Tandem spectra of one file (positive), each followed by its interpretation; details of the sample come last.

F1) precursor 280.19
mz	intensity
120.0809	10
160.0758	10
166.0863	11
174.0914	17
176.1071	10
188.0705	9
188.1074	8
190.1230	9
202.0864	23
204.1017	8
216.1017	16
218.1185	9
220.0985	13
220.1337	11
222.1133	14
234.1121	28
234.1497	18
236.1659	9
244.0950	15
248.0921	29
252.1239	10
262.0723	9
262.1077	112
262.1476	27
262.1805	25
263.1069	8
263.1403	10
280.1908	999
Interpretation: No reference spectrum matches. Formula: undetermined. Small ions: 120.0809 C8H10N+. Retention time: 157 s.

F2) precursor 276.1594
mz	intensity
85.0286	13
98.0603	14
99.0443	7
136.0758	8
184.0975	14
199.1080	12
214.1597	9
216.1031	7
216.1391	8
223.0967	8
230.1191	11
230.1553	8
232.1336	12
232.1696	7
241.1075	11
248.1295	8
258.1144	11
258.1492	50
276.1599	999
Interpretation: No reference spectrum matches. Formula: undetermined. Small ions: 136.0758 C8H10NO+, 98.0603 C5H8NO+, 85.0286 C4H5O2+. Possible markers: 136.0758 (tyrosine immonium). Retention time: 157 s.

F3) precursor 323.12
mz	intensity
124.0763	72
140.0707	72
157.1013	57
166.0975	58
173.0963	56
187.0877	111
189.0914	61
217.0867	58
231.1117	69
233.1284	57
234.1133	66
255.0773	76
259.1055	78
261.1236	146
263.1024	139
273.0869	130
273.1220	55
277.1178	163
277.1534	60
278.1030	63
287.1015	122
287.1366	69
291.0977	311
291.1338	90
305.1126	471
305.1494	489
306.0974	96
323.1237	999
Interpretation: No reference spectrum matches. Formula: undetermined. Small ions: 157.1013 C12H13+, 140.0707 C7H10NO2+, 124.0763 C7H10NO+. Retention time: 155 s.

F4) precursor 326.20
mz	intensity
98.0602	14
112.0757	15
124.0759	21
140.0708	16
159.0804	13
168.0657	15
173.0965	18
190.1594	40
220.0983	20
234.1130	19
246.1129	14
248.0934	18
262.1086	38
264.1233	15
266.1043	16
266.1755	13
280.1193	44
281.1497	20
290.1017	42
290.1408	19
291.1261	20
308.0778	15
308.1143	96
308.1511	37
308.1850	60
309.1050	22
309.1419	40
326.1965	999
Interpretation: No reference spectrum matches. Formula: undetermined. Small ions: 124.0759 C7H10NO+, 112.0757 C6H10NO+, 98.0602 C5H8NO+. Retention time: 159 s.

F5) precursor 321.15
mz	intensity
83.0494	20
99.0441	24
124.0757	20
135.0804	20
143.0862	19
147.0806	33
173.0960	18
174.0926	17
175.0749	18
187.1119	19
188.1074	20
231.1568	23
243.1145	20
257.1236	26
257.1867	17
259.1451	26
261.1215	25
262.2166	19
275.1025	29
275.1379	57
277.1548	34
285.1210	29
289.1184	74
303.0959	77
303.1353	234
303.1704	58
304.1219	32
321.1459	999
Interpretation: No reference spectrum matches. Formula: undetermined. Small ions: 135.0804 C9H11O+, 99.0441 C5H7O2+, 83.0494 C5H7O+. Retention time: 161 s.

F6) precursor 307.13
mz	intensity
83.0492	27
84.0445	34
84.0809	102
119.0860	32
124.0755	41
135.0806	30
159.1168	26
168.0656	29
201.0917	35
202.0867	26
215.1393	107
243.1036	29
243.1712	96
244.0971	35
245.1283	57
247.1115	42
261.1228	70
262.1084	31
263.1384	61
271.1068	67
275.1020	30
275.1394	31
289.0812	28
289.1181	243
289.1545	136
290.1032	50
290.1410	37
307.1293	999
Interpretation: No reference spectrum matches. Formula: undetermined. Small ions: 119.0860 C9H11+, 84.0809 C5H10N+, 84.0445 C4H6NO+. Possible markers: 84.0809 (lysine or pipecolate immonium). Retention time: 159 s.

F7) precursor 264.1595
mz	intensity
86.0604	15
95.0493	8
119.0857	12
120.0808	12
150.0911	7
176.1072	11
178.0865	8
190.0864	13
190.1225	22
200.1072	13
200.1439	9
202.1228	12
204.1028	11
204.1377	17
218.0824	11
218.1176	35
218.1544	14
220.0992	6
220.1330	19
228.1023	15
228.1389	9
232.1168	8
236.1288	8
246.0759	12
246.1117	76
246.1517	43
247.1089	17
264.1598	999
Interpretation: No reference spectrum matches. Formula: undetermined. Small ions: 120.0808 C8H10N+, 119.0857 C9H11+, 86.0604 C4H8NO+. Possible markers: 120.0808 (phenylalanine immonium). Retention time: 152 s.

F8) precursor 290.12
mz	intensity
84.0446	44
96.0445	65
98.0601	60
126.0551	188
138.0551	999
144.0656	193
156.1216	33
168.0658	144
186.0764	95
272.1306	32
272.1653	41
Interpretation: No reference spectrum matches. Formula: undetermined. Small ions: 138.0551 C7H8NO2+, 126.0551 C6H8NO2+, 96.0445 C5H6NO+. Retention time: 154 s.

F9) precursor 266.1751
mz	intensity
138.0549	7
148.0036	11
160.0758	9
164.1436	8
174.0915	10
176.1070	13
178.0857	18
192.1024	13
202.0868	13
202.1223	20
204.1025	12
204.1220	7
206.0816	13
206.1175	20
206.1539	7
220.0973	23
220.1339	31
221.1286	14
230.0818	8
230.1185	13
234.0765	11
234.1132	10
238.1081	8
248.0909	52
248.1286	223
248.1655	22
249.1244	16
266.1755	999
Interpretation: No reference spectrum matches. Formula: undetermined. Retention time: 161 s.

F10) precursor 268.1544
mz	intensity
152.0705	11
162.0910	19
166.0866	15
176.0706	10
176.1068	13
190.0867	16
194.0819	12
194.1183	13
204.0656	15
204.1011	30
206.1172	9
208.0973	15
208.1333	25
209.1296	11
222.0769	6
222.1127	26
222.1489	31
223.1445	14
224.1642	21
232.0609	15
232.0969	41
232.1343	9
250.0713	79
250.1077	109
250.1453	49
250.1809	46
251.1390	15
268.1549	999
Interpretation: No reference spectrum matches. Formula: undetermined. Small ions: 166.0866 C9H12NO2+, 152.0705 C8H10NO2+. Retention time: 153 s.

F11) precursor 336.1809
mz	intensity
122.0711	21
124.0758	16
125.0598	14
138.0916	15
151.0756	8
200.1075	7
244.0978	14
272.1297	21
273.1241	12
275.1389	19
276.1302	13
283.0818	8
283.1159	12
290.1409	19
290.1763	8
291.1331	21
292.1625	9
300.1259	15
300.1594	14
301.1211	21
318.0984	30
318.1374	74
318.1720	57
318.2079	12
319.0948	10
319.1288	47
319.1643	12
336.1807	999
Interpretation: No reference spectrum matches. Formula: undetermined. Small ions: 138.0916 C8H12NO+, 124.0758 C7H10NO+, 122.0711 C6H8N3+. Retention time: 163 s.

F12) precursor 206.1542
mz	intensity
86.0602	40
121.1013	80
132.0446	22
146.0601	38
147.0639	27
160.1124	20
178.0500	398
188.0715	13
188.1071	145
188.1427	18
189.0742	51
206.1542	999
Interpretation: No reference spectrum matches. Formula: undetermined. Small ions: 160.1124 C11H14N+, 121.1013 C9H13+, 86.0602 C4H8NO+. Retention time: 157 s.

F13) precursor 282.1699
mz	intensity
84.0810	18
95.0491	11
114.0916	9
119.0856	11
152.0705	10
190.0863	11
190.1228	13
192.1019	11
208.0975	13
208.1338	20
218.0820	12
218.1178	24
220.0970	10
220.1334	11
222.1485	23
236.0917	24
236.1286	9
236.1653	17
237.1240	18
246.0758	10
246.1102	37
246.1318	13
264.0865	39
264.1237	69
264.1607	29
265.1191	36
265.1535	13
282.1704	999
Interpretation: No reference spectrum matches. Formula: undetermined. Small ions: 119.0856 C9H11+, 95.0491 C6H7O+, 84.0810 C5H10N+. Possible markers: 84.0810 (lysine or pipecolate immonium). Retention time: 156 s.

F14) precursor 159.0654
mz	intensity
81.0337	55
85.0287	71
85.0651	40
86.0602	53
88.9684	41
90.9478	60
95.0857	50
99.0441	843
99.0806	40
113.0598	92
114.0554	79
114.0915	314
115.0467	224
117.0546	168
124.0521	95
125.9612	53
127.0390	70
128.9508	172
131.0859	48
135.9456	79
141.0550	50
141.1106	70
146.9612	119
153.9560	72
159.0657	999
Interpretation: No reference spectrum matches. Formula: undetermined. Small ions: 117.0546 C5H9O3+, 113.0598 C6H9O2+, 99.0441 C5H7O2+. Retention time: 154 s.

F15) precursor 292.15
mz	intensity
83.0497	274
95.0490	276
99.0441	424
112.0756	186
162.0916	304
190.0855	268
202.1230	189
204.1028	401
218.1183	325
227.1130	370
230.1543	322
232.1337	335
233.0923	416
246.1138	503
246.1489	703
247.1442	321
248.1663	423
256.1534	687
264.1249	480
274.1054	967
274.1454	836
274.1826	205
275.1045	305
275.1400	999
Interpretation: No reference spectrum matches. Formula: undetermined. Small ions: 99.0441 C5H7O2+, 95.0490 C6H7O+, 83.0497 C5H7O+. Retention time: 159 s.

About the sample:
Source given for the study: environmental samples
Instrument: Q Exactive
Preparation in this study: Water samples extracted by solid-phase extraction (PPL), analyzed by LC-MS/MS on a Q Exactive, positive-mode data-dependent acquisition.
Setting: coral reef, Moorea
Extract: solid-phase extraction (PPL)
Material: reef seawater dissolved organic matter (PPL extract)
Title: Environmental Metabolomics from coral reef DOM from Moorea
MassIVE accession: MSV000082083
